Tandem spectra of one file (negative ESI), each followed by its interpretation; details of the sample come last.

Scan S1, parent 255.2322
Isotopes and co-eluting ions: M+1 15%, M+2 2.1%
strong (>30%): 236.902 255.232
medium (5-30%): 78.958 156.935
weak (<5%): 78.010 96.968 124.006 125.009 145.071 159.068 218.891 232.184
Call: Best ion formula, uncertain: C16H31O2-. RT 9.1 min. Collision energy 35.

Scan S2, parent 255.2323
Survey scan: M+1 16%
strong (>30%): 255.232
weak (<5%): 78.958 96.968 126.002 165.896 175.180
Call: Best ion formula, uncertain: C16H31O2-. RT 8.7 min. Collision energy 35.

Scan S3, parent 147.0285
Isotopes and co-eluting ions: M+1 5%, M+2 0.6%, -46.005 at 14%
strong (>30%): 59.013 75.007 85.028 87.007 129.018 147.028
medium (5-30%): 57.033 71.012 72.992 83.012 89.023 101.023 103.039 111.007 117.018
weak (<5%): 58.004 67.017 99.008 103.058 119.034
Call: Composition C5H7O5-; not identified further. RT 8.3 min. Collision energy 35.

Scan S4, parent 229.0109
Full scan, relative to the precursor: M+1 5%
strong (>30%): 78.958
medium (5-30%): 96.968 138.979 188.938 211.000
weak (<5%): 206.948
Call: Composition C5H10O8P-; not identified further. This scan alone may not settle the call. RT 8.4 min. Collision energy 35.

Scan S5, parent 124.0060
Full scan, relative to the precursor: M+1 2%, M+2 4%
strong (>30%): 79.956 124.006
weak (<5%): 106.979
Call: Reads as inorganic or metal-containing ion. RT 8.9 min. Collision energy 35.

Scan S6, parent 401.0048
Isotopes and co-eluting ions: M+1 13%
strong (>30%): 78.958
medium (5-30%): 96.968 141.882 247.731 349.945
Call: Reads as inorganic or metal-containing ion. RT 8.6 min. Collision energy 35.

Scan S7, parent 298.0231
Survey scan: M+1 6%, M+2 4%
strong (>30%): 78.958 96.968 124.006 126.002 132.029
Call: Reads as inorganic or metal-containing ion. This scan alone may not settle the call. RT 8.8 min. Collision energy 35.

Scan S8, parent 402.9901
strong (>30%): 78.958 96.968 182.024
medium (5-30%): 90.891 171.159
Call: Reads as inorganic or metal-containing ion. RT 8.8 min. Collision energy 35.

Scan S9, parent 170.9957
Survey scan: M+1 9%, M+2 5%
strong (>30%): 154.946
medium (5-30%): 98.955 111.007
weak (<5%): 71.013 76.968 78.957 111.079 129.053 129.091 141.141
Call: Reads as inorganic or metal-containing ion. RT 8.7 min. Collision energy 35.

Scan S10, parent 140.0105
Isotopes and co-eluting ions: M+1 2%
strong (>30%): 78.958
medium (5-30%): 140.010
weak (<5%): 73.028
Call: Composition C2H7NO4P-; not identified further. RT 8.7 min. Collision energy 35.

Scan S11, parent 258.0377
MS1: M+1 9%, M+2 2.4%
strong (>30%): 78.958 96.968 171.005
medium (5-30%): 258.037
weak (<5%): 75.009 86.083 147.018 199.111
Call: Ion C6H13NO8P-, likely [M-H]- of C6H14NO8P; structure open. RT 8.5 min. Collision energy 35.

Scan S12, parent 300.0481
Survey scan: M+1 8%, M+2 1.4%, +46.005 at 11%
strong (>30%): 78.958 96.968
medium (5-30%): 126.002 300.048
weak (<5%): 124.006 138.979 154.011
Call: Best ion formula, uncertain: C9H11N5O5P-. Another ion of the same compound would help confirm this. RT 8.4 min. Collision energy 35.

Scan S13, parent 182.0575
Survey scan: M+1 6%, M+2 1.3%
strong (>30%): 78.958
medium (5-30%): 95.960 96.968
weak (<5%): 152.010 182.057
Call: Reads as inorganic or metal-containing ion. RT 8.3 min. Collision energy 35.

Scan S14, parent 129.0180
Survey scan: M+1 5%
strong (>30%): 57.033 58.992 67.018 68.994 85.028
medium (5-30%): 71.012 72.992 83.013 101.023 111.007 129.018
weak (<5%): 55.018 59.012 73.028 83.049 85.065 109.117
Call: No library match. No formula scored well. Precursor loses H2O to 111.007, CO2 to 85.028, CH2O2 to 83.013. RT 8.4 min. Collision energy 35.

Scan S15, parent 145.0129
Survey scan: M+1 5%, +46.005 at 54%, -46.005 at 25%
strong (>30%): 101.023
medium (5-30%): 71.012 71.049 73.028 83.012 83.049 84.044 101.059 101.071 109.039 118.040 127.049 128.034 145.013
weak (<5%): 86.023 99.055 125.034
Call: Composition C5H5O5-; not identified further. RT 8.9 min. Collision energy 35.

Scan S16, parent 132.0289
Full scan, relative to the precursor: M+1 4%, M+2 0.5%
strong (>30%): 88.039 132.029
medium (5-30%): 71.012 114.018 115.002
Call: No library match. No formula scored well. Precursor loses NH3 to 115.002, CO2 to 88.039. RT 8.5 min. Collision energy 35.

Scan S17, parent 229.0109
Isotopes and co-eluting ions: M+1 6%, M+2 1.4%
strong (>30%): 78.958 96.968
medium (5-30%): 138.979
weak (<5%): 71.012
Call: Best ion formula, uncertain: C5H10O8P-. Another ion of the same compound would help confirm this. RT 8.9 min. Collision energy 35.

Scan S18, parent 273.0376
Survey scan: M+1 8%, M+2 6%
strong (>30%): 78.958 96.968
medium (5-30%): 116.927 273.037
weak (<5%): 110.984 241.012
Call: Ion C7H14O9P-, likely [M-H]- of C7H15O9P; structure open. RT 8.6 min. Collision energy 35.

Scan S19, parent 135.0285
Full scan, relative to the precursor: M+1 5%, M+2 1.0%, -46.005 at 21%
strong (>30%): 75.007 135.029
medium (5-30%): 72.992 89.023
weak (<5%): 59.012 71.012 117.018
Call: Composition C4H7O5-; not identified further. RT 8.8 min. Collision energy 35.

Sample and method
Organism: Mus musculus
Instrument: Thermo Q Exactive Orbitrap
Study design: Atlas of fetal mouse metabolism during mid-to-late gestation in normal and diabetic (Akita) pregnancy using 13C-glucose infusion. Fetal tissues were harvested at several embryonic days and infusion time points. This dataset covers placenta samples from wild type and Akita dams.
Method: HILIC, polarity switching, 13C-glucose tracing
Genotype: wild type
Material: placenta
Run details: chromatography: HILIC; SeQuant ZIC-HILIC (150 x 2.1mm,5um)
Dataset: Atlas of fetal metabolism during mid-to-late gestation and diabetic pregnancy. Dynamic Labelling experiment.
Accession: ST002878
